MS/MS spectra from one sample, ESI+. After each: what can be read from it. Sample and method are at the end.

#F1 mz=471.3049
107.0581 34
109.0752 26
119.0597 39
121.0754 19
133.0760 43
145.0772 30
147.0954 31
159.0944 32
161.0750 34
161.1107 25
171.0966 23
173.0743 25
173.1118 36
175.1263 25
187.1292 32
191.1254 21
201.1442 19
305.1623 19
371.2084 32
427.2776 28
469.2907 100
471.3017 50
By mass alone: 133.0760 C8H9N2+. Formula: undetermined. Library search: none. Retention time: 3.8 min.

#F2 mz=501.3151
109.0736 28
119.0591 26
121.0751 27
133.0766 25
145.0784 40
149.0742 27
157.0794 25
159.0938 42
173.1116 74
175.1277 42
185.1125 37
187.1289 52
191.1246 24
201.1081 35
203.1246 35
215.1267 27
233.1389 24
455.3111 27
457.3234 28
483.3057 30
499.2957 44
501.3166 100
Losses from the precursor: CO2 to 457.3234. Formula: undetermined. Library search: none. Retention time: 3.8 min.

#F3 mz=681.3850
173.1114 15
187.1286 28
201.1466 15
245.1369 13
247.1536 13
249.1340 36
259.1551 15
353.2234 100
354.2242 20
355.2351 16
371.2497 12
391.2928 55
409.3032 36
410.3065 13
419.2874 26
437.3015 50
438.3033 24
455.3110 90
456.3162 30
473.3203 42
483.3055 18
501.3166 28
Best ion formula, uncertain: C36H57O12+. Another ion of the same compound would help confirm this. Retention time: 3.8 min.

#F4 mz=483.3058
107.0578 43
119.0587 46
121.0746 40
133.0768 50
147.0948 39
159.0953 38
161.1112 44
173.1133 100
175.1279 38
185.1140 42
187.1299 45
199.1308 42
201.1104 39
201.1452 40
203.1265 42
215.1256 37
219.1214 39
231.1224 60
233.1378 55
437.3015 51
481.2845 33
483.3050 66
Formula: undetermined. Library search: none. Retention time: 4.0 min.

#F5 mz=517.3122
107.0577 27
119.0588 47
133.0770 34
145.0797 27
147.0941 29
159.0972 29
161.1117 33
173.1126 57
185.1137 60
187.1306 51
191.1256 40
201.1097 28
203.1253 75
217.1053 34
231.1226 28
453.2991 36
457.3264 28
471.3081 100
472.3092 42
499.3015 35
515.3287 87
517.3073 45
Losses from the precursor: H2O to 499.3015. Formula: undetermined. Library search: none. Retention time: 4.0 min.

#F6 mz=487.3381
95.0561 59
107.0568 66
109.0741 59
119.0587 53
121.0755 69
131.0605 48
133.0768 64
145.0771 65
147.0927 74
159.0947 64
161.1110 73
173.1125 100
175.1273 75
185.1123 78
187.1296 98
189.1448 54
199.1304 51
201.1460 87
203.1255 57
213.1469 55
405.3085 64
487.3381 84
By mass alone: 131.0605 C8H7N2+. Formula: undetermined. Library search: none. Retention time: 4.2 min.

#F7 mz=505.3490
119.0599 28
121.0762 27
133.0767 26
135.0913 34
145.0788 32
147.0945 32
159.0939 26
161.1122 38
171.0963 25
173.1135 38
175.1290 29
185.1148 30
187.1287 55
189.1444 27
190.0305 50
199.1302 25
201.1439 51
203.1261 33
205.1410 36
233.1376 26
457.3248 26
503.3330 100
By mass alone: 135.0913 C8H11N2+, 121.0762 C7H9N2+, 119.0599 C7H7N2+. Formula: undetermined. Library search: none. Retention time: 4.2 min.

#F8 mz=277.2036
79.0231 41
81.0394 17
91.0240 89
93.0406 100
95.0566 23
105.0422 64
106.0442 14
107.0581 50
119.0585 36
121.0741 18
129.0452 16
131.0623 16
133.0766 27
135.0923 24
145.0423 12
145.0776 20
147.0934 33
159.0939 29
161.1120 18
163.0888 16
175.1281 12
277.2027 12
Formula: undetermined. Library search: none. Retention time: 4.4 min.

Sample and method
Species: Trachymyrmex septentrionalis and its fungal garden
Mass spectrometer: impact HD
Sample metadata: material: fungus garden; chamber: top; extract: dichloromethane:methanol 2:1; latitude and longitude as deposited: 39.71 N, 74.56 W
Data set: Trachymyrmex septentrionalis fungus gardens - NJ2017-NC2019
